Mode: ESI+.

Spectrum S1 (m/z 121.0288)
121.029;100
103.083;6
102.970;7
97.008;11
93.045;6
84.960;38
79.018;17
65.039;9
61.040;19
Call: Composition C7H5O2+; not identified further. Another ion of the same compound would help confirm this. Eluted at 1.7 min.

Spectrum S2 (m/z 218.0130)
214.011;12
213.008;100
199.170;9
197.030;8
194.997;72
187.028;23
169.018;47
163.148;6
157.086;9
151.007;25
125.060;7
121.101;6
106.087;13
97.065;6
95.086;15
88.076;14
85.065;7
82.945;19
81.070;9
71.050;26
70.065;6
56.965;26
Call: Likely metal adduct ion. Confidence 0.81. Eluted at 3.1 min.

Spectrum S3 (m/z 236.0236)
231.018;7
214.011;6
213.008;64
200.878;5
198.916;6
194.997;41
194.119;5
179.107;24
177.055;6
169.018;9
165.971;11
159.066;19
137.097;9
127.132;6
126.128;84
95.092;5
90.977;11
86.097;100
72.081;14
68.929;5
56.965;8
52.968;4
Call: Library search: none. No formula scored well. Eluted at 3.1 min.

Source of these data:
Organism or sample type: Homo sapiens
Instrument: Q Exactive
Material: serum
Dataset: U19 T1000 Serum Untargeted Metabolomics
